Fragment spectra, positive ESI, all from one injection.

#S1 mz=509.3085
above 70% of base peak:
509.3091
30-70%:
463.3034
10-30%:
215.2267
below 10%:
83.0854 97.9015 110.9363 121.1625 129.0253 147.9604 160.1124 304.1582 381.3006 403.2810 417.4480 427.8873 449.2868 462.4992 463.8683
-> Best ion formula, uncertain: C26H46NaO8+. tR 1535 s.
Peaks: 83.0854 C6H11+; 381.3006 C23H41O4+; 449.2868 C24H42NaO6+; 463.3034 C25H44NaO6+; 509.3091 C26H46NaO8+ precursor

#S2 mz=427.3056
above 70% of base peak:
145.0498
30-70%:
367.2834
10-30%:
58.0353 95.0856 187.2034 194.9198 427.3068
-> Best ion formula, uncertain: C24H43O6+. This scan alone may not settle the call. tR 1548 s.
Peaks: 95.0856 C7H11+; 145.0498 C6H9O4+; 427.3068 C24H43O6+ precursor
Possible structures for C24H42O6 [M+H]+ (probability): 2-[2-[(Z)-octadec-9-enoyl]oxypropanoyloxy]propanoic acid, CCCCCCCCC=CCCCCCCCC(=O)OC(C)C(=O)OC(C)C(=O)O 22%; 2-[3-[(Z)-octadec-9-enoyl]oxypropyl]propanedioic acid, CCCCCCCCC=CCCCCCCCC(=O)OCCCC(C(=O)O)C(=O)O 5%; none of these 73%

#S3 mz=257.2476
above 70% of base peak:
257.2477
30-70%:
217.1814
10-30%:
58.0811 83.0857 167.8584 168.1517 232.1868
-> Best ion formula, uncertain: C16H33O2+. tR 1681 s.

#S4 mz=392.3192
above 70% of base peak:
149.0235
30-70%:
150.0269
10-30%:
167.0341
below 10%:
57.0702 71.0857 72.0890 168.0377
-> Low-mass fragments fit 71.0857 C5H11+, 57.0702 C4H9+. No confident formula. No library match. tR 1702 s.

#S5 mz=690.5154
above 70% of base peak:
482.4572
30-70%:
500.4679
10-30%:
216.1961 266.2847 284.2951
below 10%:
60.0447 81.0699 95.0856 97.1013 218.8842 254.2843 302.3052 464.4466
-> Probably HexCer 31:1;O4, C37H71NO10, as [M+H]+. tR 1710 s.
Peaks: 60.0447 C2H6NO+; 216.1961 C12H26NO2+; 266.2847 C18H36N+; 284.2951 C18H38NO+; 464.4466 C30H58NO2+; 482.4572 C30H60NO3+; 500.4679 C30H62NO4+

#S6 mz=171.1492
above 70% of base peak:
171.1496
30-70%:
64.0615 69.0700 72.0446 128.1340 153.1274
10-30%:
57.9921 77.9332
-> Best ion formula, uncertain: C9H19N2O+. tR 1719 s.

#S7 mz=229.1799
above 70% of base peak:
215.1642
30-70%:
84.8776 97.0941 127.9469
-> Best ion formula, uncertain: C13H25O3+. tR 1894 s.

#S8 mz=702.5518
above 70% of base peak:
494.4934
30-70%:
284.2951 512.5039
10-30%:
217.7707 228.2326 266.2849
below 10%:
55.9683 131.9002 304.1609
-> C39H76NO9+; most likely C39H75NO9 as [M+H]+. No structure assigned. Likely class: Sphingolipids. tR 2011 s.
Peaks: 228.2326 C14H30NO+; 266.2849 C18H36N+; 284.2951 C18H38NO+; 494.4934 C32H64NO2+; 512.5039 C32H66NO3+

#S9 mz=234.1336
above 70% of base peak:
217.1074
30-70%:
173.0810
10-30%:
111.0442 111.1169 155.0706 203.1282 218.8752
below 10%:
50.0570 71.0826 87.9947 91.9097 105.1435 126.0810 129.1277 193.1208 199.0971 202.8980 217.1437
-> Likely Lactone G (AA-DEG), O=C1CCCCC(=O)OCCOCCO1 or a close isomer (C10H16O5, [M+NH4]+). tR 2088 s.
Peaks: 111.0442 C6H7O2+; 111.1169 C8H15+; 129.1277 C8H17O+; 155.0706 C8H11O3+; 173.0810 C8H13O4+; 199.0971 C10H15O4+; 217.1074 C10H17O5+
Possible structures for C10H16O5 [M+NH4]+ (probability): Lactone G (AA-DEG), O=C1CCCCC(=O)OCCOCCO1 43%; none of these 57%

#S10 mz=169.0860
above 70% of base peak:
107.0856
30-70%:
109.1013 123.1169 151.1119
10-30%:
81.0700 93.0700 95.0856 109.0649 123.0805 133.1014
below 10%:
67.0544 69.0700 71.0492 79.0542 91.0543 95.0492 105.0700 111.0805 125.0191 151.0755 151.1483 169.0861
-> C9H13O3+; most likely C9H12O3 as [M+H]+. No structure assigned. tR 2129 s.
Peaks: 67.0544 C5H7+; 71.0492 C4H7O+; 81.0700 C6H9+; 93.0700 C7H9+; 95.0856 C7H11+; 105.0700 C8H9+; 107.0856 C8H11+; 109.0649 C7H9O+; 111.0805 C7H11O+; 123.0805 C8H11O+; 151.0755 C9H11O2+; 169.0861 C9H13O3+ precursor

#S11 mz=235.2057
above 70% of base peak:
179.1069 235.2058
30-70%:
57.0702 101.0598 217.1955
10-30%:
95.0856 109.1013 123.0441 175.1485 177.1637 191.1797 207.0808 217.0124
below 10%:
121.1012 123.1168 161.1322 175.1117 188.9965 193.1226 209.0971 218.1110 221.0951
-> Best ion formula, uncertain: C16H27O+. The call may need more than this one scan. tR 2152 s.

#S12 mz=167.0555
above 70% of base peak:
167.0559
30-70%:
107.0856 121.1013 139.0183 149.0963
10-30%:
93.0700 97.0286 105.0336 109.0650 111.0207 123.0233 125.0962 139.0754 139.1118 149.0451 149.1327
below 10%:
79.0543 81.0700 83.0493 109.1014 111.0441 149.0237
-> Precursor loses H2O to 149.0451. No confident formula. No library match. tR 2152 s.

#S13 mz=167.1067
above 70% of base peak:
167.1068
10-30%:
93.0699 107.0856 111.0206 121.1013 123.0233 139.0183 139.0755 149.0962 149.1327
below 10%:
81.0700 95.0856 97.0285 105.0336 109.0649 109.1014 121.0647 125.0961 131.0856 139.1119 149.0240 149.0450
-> C10H15O2+; most likely C10H14O2 as [M+H]+. No structure assigned. tR 2206 s.
Peaks: 81.0700 C6H9+; 93.0699 C7H9+; 95.0856 C7H11+; 97.0285 C5H5O2+; 105.0336 C7H5O+; 107.0856 C8H11+; 109.0649 C7H9O+; 109.1014 C8H13+; 121.0647 C8H9O+; 121.1013 C9H13+; 125.0961 C8H13O+; 131.0856 C10H11+; 139.0755 C8H11O2+; 139.1119 C9H15O+; 149.0962 C10H13O+; 167.1068 C10H15O2+ precursor

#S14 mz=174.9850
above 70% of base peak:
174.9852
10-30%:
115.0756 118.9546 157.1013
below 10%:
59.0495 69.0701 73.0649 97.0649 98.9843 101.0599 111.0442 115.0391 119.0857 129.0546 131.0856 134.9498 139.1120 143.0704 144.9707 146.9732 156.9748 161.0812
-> Precursor loses H2O to 156.9748. No confident formula. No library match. tR 2224 s.

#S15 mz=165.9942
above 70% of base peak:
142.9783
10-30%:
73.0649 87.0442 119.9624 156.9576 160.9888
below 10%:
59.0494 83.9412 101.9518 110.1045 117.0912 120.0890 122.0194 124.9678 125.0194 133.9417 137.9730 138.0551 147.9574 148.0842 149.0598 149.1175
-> No confident formula. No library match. tR 2255 s.

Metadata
Listed for the study as a whole: Synechococcus, environmental samples
Acquired on: Q Exactive HF
Preparation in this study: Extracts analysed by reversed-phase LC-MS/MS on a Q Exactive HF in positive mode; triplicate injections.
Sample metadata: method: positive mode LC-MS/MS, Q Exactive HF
Title: DOM Interlab-LCMS 2021 - Lab24
MassIVE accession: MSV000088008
